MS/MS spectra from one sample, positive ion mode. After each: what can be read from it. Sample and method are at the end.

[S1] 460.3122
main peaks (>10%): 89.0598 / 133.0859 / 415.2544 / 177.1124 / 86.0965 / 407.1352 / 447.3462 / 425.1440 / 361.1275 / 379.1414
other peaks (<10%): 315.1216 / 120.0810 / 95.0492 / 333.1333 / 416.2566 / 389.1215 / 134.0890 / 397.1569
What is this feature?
Small ions: 133.0859 C6H13O3+, 120.0810 C8H10N+, 95.0492 C6H7O+, 89.0598 C4H9O2+, 86.0965 C5H12N+. Commonly read as 133.0859 (polyethylene glycol unit), 89.0598 (polyethylene glycol unit), 86.0965 (leucine or isoleucine immonium), though other structures fit. Retention 231 s.

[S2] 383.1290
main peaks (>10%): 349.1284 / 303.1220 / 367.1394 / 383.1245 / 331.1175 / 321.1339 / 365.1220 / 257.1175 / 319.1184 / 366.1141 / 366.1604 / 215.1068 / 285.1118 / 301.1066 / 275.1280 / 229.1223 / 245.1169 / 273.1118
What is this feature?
Probably not a sample metabolite as such: calcium adduct ion, CaC16H27N2O4S+. Retention 232 s.

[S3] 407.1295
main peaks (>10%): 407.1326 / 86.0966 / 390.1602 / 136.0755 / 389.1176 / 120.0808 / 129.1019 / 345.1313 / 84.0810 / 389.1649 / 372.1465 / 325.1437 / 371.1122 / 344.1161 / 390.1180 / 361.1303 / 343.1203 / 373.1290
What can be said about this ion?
Small ions: 136.0755 C8H10NO+, 120.0808 C8H10N+, 86.0966 C5H12N+, 84.0810 C5H10N+. Commonly read as 136.0755 (tyrosine immonium), 120.0808 (phenylalanine immonium), 86.0966 (leucine or isoleucine immonium), though other structures fit. Retention 226 s.

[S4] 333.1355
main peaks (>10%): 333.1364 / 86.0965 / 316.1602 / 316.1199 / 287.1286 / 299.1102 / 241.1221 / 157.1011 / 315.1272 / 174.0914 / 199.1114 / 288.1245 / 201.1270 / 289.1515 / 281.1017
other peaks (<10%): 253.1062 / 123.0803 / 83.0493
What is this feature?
Small ions: 157.1011 C12H13+, 123.0803 C8H11O+, 86.0965 C5H12N+, 83.0493 C5H7O+. Commonly read as 86.0965 (leucine or isoleucine immonium), though other structures fit. Retention 230 s.

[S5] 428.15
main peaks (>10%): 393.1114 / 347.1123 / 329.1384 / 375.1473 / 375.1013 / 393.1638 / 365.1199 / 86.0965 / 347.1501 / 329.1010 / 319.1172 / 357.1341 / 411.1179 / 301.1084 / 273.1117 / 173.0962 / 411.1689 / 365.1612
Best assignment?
Likely metal adduct ion. Retention 226 s.

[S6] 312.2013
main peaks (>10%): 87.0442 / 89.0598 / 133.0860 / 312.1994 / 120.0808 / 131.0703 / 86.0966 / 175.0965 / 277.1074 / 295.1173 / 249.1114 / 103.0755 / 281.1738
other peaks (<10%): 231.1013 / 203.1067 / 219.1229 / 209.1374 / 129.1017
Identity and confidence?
Small ions: 133.0860 C6H13O3+, 103.0755 C5H11O2+, 89.0598 C4H9O2+, 87.0442 C4H7O2+, 86.0966 C5H12N+. Commonly read as 133.0860 (polyethylene glycol unit), 89.0598 (polyethylene glycol unit), 86.0966 (leucine or isoleucine immonium), though other structures fit. Retention 234 s.

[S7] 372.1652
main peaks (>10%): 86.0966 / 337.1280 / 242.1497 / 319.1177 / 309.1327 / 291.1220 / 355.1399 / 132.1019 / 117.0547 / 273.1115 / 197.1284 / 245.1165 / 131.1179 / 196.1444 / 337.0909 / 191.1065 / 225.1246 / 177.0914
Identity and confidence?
Small ions: 132.1019 C6H14NO2+, 131.1179 C6H15N2O+, 117.0547 C5H9O3+, 86.0966 C5H12N+. Commonly read as 86.0966 (leucine or isoleucine immonium), though other structures fit. Retention 235 s.

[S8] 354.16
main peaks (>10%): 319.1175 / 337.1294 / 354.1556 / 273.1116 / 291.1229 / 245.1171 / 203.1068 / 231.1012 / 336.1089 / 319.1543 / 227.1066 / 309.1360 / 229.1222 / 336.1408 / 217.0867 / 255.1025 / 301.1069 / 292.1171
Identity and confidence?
Unknown. Retention 227 s.

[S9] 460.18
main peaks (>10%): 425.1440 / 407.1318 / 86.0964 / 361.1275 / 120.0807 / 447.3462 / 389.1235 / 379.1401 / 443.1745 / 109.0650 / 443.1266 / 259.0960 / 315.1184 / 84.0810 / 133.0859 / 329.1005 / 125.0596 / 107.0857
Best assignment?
Small ions: 133.0859 C6H13O3+, 125.0596 C7H9O2+, 120.0807 C8H10N+, 109.0650 C7H9O+, 107.0857 C8H11+, 86.0964 C5H12N+, 84.0810 C5H10N+. Commonly read as 133.0859 (polyethylene glycol unit), 120.0807 (phenylalanine immonium), 86.0964 (leucine or isoleucine immonium), though other structures fit. Retention 239 s.

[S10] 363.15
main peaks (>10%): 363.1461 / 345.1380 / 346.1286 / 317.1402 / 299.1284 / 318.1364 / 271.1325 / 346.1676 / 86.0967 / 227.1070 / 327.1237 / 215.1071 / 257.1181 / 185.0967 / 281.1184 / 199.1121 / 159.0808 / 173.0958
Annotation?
Small ions: 86.0967 C5H12N+. Commonly read as 86.0967 (leucine or isoleucine immonium), though other structures fit. Retention 234 s.

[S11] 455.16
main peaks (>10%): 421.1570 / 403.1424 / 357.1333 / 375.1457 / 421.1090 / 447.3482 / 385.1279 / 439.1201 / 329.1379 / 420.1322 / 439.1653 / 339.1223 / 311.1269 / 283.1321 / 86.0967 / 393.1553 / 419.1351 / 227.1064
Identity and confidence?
Small ions: 86.0967 C5H12N+. Commonly read as 86.0967 (leucine or isoleucine immonium), though other structures fit. Retention 230 s.

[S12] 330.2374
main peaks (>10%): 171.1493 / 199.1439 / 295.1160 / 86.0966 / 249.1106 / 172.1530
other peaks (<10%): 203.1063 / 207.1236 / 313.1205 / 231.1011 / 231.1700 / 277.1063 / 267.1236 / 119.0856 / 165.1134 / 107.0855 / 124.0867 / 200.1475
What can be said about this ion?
Small ions: 171.1493 C9H19N2O+, 165.1134 C8H13N4+, 124.0867 C6H10N3+, 119.0856 C9H11+, 107.0855 C8H11+, 86.0966 C5H12N+. Retention 234 s.

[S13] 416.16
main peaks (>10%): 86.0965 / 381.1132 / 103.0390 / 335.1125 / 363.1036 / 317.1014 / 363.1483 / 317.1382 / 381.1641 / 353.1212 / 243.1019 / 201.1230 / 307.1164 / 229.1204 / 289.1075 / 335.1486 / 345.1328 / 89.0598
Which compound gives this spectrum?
Small ions: 103.0390 C4H7O3+, 89.0598 C4H9O2+, 86.0965 C5H12N+. Commonly read as 89.0598 (polyethylene glycol unit), 86.0965 (leucine or isoleucine immonium), though other structures fit. Retention 226 s.

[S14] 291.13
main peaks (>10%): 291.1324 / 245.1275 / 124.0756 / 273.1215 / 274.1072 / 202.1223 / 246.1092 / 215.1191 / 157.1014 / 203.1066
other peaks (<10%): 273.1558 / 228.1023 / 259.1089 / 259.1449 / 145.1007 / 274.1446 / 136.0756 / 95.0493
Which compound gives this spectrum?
Small ions: 136.0756 C8H10NO+, 124.0756 C7H10NO+, 95.0493 C6H7O+. Commonly read as 136.0756 (tyrosine immonium), though other structures fit. Retention 233 s.

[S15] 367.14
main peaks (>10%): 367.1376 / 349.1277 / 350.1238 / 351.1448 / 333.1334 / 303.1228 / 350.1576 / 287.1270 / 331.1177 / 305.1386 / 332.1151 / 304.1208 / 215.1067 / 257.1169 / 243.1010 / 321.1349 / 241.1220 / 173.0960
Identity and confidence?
Likely metal adduct ion. Retention 239 s.

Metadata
Source given for the study: environmental samples
MS platform: Q Exactive
Preparation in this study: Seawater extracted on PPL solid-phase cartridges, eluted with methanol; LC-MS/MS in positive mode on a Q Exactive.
Extract: PPL solid-phase extraction
Method: positive mode
Material: seawater dissolved organic matter
Study: Marine DOM Hawaii K-Bay Survey
